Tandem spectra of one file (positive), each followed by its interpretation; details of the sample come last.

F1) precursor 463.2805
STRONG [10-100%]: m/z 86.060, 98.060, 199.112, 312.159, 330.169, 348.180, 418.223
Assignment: Neutral losses: C2H7N to 418.223. Formula candidates: C25H39N2O6+, score 0.67. Assuming C25H39N2O6+: peaks explained: 418.223 C23H32NO6+, 348.180 C19H26NO5+, 330.169 C19H24NO4+, 199.112 C14H15O+, 98.060 C5H8NO+, 86.060 C4H8NO+.

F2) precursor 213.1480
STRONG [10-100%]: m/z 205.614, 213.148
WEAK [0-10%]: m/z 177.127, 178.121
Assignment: The ion is C12H21O3+. A better scan would help confirm this.

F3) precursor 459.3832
STRONG [10-100%]: m/z 405.352 [C30H45+ loss of 3 H2O], 423.362 [C30H47O+ loss of 2 H2O], 424.365, 441.373 [C30H49O2+ loss of H2O], 442.376
WEAK [0-10%]: m/z 203.179 [C15H23+], 295.102, 406.355, 425.368, 459.383 [C30H51O3+ precursor]
Assignment: Likely formula C30H50O3 ([M+H]+, ion C30H51O3+). Estimated probability 0.82.

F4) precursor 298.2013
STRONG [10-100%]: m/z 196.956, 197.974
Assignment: The ion is C16H28NO4+. A better scan would help confirm this. Some main peaks are unassigned, so the spectrum may be mixed.

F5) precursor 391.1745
STRONG [10-100%]: m/z 83.050 [C5H7O+], 149.023 [C8H5O3+], 273.112 [C16H17O4+ loss of C5H10O3]
Assignment: Tentative composition C21H27O7+. Estimated probability 0.82.

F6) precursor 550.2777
STRONG [10-100%]: m/z 92.030, 121.028 [C7H5O2+], 448.210 [C26H27N5NaO+ loss of C5H10O2], 550.277 [C31H37N5NaO3+ precursor]
Assignment: Tentative composition C31H37N5NaO3+. Estimated probability 0.51.

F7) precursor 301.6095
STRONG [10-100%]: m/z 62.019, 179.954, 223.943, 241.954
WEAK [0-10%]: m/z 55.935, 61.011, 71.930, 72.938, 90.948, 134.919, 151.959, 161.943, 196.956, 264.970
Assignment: Reads as inorganic or metal-containing ion. Estimated probability 0.65.

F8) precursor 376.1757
STRONG [10-100%]: m/z 219.102 [C13H15O3+ loss of C7H11NO3], 233.117 [C14H17O3+ loss of C6H9NO3], 247.097 [C14H15O4+ loss of C6H11NO2], 257.154 [C17H21O2+ loss of C3H5NO4], 261.112 [C15H17O4+ loss of C5H9NO2], 271.169 [C18H23O2+ loss of C2H3NO4], 273.149 [C17H21O3+ loss of C3H5NO3], 273.185 [C18H25O2+ loss of C2HNO4], 275.165 [C17H23O3+ loss of C3H3NO3], 285.149 [C18H21O3+ loss of C2H5NO3], 303.160 [C18H23O4+ loss of C2H3NO2], 331.154 [C19H23O5+ loss of CH3NO], 376.176 [C20H26NO6+ precursor]
WEAK [0-10%]: m/z 85.065 [C5H9O+]
Assignment: Tentative composition C20H26NO6+. Estimated probability 0.63.

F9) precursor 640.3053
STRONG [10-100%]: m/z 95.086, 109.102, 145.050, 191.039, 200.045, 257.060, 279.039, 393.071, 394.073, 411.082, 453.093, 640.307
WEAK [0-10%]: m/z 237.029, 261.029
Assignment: Fragments with one fitting formula: 109.102 C8H13+.

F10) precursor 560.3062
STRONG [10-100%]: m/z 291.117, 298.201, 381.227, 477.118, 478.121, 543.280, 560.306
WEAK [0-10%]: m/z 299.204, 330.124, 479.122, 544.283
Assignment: Tentative composition C27H46NO11+. Another ion of the same compound would help confirm this. Some main peaks are unassigned, so the spectrum may be mixed.

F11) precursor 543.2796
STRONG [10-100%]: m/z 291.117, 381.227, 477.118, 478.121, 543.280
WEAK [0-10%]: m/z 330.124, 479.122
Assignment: Tentative composition C27H43O11+. A better scan would help confirm this. Some main peaks are unassigned, so the spectrum may be mixed.

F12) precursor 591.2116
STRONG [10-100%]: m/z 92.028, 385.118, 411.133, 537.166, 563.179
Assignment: Formula candidates: C27H35N4O9S+, score 0.15.

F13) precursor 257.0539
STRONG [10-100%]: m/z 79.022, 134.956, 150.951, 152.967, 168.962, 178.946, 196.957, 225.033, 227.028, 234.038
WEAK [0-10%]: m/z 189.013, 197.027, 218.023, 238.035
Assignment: Reads as inorganic or metal-containing ion. Estimated probability 0.80.

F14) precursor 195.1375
STRONG [10-100%]: m/z 195.138 [C12H19O2+ precursor]
WEAK [0-10%]: m/z 177.127 [C12H17O+ loss of H2O], 178.121
Assignment: Tentative composition C12H19O2+. Another ion of the same compound would help confirm this. Estimated probability 0.70.

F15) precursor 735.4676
STRONG [10-100%]: m/z 109.101 [C8H13+], 423.362 [C30H47O+]
Assignment: The ion is C41H67O11+. A better scan would help confirm this. Estimated probability 0.95.
